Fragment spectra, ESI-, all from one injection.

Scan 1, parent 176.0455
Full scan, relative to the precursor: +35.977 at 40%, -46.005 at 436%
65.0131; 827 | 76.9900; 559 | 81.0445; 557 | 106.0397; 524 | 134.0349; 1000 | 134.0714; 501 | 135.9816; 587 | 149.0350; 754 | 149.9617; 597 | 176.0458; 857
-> Mass differences fit C2H2O to 134.0349. Fragments with one fitting formula: 106.0397 C5H4N3-, 81.0445 C4H5N2-. No formula scored well. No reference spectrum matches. RT = 1355 s Collision energy 35.

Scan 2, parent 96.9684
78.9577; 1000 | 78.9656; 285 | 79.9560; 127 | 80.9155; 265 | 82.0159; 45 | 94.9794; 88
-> Likely inorganic or metal-containing ion. The spectrum may be mixed. RT = 1357 s Collision energy 35.

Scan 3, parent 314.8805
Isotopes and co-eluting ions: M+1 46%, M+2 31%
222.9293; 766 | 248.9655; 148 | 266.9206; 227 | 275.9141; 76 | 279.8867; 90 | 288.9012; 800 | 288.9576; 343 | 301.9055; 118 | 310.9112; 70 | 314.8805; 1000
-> Likely inorganic or metal-containing ion. RT = 1362 s Collision energy 35.

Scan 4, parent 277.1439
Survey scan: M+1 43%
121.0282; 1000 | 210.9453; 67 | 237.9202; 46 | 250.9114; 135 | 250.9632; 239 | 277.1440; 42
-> No formula scored well. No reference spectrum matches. RT = 1376 s Collision energy 35.

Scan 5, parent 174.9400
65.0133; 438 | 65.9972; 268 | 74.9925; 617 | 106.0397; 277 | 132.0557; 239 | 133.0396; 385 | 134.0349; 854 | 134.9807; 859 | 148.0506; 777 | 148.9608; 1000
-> No formula scored well. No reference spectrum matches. The spectrum may be mixed. RT = 1378 s Collision energy 35.

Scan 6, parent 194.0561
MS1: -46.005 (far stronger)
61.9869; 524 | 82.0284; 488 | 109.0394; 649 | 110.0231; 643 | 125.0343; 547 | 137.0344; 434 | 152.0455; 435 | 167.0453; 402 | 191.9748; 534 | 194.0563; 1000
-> Tentative composition C8H8N3O3-. A better scan would help confirm this. RT = 1390 s Collision energy 35.

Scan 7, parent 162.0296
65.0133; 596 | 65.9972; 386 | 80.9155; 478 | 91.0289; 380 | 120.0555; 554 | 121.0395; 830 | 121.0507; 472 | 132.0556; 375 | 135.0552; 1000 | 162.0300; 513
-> Fragments with one fitting formula: 91.0289 C5H3N2-. No formula scored well. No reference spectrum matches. The spectrum may be mixed. RT = 1391 s Collision energy 35.

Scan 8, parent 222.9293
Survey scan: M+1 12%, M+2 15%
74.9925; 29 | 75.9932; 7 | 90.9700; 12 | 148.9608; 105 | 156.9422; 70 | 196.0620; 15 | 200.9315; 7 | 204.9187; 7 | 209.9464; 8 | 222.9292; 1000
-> Likely inorganic or metal-containing ion. RT = 1396 s Collision energy 35.

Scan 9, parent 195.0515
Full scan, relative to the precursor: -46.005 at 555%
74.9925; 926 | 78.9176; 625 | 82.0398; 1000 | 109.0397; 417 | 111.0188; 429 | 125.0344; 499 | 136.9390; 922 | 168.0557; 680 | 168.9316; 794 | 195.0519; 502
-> Fragments with one fitting formula: 125.0344 C5H5N2O2-, 111.0188 C4H3N2O2-, 109.0397 C5H5N2O-, 82.0398 C3H4N3-. No formula scored well. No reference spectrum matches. RT = 1402 s Collision energy 35.

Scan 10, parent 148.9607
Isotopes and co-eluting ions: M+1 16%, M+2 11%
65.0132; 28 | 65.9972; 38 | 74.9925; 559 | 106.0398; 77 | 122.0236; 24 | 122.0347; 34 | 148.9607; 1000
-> No formula scored well. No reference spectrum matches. RT = 1405 s Collision energy 35.

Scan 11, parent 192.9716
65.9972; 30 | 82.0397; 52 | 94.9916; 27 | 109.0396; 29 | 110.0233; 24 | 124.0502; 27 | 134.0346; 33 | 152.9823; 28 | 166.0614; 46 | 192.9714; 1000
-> No formula scored well. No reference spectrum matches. The spectrum may be mixed. RT = 1406 s Collision energy 35.

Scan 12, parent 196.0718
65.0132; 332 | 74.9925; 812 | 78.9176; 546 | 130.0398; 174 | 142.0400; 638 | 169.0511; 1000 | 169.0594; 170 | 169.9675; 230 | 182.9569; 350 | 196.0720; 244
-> Mass differences fit 3 H2O to 142.0400. Fragments with one fitting formula: 130.0398 C7H4N3-. No formula scored well. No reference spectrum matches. The spectrum may be mixed. RT = 1407 s Collision energy 35.

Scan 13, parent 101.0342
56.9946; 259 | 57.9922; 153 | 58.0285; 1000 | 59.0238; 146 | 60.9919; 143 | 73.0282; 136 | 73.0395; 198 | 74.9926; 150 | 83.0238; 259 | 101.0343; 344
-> Mass differences fit HNCO to 58.0285. Fragments with one fitting formula: 83.0238 C3H3N2O-, 73.0395 C2H5N2O-. No formula scored well. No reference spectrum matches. The spectrum may be mixed. RT = 1412 s Collision energy 35.

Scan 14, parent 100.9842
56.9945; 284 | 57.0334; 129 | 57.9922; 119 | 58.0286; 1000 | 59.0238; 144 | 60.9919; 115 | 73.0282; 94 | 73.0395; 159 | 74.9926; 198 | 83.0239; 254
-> No formula scored well. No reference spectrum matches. The spectrum may be mixed. RT = 1414 s Collision energy 35.

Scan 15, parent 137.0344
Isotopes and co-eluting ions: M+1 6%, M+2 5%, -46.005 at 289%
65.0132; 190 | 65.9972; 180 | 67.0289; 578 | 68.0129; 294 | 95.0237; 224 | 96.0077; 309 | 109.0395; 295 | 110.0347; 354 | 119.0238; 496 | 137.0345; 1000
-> The ion at 68.0129 would be the monomer if this is a proton-bound dimer. Mass differences fit H2O to 119.0238, CO to 109.0395, C2H2O to 95.0237. Fragments with one fitting formula: 109.0395 C5H5N2O-, 96.0077 C4H2NO2-, 95.0237 C4H3N2O-. No formula scored well. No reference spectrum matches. RT = 1428 s Collision energy 35.

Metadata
Mass spectrometer: Q Exactive
Preparation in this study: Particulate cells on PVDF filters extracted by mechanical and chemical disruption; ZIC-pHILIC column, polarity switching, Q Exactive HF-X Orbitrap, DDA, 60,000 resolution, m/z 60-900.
Sample metadata: latitude and longitude as deposited: 48.15 N, 123.01 W; setting: Puget Sound seawater, 8 m depth, summer; treatment: 13C7,15N-labelled homarine; time: 48 hours; method: HILIC negative mode DDA; material: marine particulate matter on filter; dose: 90 nM
Study: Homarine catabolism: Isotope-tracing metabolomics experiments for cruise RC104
